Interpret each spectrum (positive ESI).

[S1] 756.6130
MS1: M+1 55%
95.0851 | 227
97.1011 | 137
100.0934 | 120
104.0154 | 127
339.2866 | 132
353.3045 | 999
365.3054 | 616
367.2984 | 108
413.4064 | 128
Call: Formula candidates: C47H82NO6+ (score 0.77, explains 67%). If right, neutral C47H78O6, [M+NH4]+. Under C47H82NO6+: fragment formulas: 367.2984 C26H39O+, 365.3054 C23H41O3+, 353.3045 C22H41O3+, 97.1011 C7H13+, 95.0851 C7H11+. Observed at 1024 s. CE 30.

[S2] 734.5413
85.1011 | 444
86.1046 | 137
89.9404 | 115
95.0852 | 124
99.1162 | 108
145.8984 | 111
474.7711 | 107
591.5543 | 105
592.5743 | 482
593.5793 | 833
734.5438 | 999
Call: Small ions: 99.1162 C7H15+, 95.0852 C7H11+, 85.1011 C6H13+. The spectrum may be mixed. Observed at 1025 s. CE 30.

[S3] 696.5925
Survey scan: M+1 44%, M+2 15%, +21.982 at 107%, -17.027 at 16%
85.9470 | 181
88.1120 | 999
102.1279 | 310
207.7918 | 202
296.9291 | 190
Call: Small ions: 102.1279 C6H16N+, 88.1120 C5H14N+. Formula candidates: C45H78NO4+ (score 0.57, explains 54%). Observed at 1028 s. CE 30.

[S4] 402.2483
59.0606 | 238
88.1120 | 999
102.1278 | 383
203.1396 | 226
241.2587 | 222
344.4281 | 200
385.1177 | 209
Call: Small ions: 102.1278 C6H16N+, 88.1120 C5H14N+, 59.0606 C2H7N2+. The spectrum may be mixed. Observed at 1038 s. CE 30.

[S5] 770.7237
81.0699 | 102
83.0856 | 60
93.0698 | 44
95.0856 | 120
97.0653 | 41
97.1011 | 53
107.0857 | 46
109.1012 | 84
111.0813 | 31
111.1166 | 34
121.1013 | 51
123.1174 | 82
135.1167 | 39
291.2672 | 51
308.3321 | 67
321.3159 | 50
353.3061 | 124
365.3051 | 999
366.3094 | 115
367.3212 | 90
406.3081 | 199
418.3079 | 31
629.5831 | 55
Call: Small ions: 121.1013 C9H13+, 109.1012 C8H13+, 97.1011 C7H13+, 95.0856 C7H11+, 83.0856 C6H11+, 81.0699 C6H9+. The spectrum may be mixed. Observed at 1042 s. CE 30.

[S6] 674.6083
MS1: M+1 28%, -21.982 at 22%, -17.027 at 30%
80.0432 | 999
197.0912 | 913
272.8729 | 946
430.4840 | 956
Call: Best ion formula, uncertain: C41H81NNaO4+. This ion alone may not settle the call. Observed at 1048 s. CE 30.

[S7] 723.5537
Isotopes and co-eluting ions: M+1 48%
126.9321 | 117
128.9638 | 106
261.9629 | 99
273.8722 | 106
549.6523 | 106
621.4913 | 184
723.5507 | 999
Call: Ion formula C44H76NaO6+; adduct and structure open. This ion alone may not settle the call. Observed at 1058 s. CE 30.

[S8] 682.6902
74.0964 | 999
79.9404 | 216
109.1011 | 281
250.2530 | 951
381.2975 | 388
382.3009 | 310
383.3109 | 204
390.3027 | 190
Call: Small ions: 109.1011 C8H13+, 74.0964 C4H12N+. The spectrum may be mixed. Observed at 1068 s. CE 30.

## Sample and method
Organism or sample type: Caenorhabditis elegans
Acquired on: Thermo Orbitrap ID-X Tribrid
Medium: NGM plates with OP50, 51 mM NaCl
Method: positive mode lipidomics, C18
Genotype: wild type
Time: day 1 adult
Material: whole worms (day 1 adults)
Sample: sample source: C.Elegans tissue
Title: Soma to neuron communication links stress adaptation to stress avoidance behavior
